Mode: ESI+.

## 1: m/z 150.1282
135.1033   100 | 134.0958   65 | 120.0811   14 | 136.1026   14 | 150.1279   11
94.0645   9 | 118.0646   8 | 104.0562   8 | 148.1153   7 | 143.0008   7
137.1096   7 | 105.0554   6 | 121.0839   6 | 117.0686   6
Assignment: The ion is C10H16N+. This scan alone may not settle the call. Retention time: 229 s.
Peak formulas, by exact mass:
- 94.0645 C6H8N+ (loss of C4H8)
- 120.0811 C8H10N+ (loss of C2H6)
- 134.0958 C9H12N+ (loss of CH4)
- 150.1279 C10H16N+ precursor

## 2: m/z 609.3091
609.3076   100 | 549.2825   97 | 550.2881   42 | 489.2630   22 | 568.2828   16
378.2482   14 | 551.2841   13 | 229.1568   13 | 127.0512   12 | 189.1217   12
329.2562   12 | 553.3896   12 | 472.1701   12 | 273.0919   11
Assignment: Best ion formula, uncertain: C33H46NaO9+. This scan alone may not settle the call. Retention time: 364 s.

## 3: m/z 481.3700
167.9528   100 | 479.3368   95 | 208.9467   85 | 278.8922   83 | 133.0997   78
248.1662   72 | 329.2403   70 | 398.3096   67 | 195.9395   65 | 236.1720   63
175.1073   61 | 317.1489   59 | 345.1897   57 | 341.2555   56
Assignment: Best ion formula, uncertain: C30H50NaO3+. This scan alone may not settle the call. Some main peaks are unassigned, so the spectrum may be mixed. Retention time: 444 s.

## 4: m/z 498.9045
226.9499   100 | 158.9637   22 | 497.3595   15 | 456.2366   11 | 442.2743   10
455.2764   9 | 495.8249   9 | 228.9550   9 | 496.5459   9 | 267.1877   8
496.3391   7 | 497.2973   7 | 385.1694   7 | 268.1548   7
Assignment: Likely inorganic or metal-containing ion. This scan alone may not settle the call. Retention time: 511 s.

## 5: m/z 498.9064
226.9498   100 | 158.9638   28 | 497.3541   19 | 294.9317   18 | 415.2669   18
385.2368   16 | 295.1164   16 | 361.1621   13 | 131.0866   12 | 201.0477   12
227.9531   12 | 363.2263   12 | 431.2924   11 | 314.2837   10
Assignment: Likely inorganic or metal-containing ion. This scan alone may not settle the call. Retention time: 516 s.

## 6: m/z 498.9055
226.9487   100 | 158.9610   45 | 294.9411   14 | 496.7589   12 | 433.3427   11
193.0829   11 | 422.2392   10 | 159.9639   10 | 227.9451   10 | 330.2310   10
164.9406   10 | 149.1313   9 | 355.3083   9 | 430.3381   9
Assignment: Likely inorganic or metal-containing ion. This scan alone may not settle the call. Retention time: 525 s.

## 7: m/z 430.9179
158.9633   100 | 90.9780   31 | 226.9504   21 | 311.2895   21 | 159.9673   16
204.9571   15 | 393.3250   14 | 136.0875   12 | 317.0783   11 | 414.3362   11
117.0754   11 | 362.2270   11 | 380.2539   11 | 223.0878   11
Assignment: Likely inorganic or metal-containing ion. This scan alone may not settle the call. Retention time: 549 s.

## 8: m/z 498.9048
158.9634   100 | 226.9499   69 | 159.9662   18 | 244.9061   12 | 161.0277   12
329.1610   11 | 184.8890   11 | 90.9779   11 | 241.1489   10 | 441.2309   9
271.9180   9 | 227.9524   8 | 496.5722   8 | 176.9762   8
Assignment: Likely inorganic or metal-containing ion. Retention time: 561 s.

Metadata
Study organism: Scleractinia
Mass spectrometer: maXis
Preparation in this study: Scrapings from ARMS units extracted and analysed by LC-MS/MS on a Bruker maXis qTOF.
Material: ARMS unit scrapings
Setting: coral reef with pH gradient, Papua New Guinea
Method: maXis qTOF LC-MS
Dataset: Papua New Guinea pH gradient ARMS
Tags: marine, coral, ARMS
MassIVE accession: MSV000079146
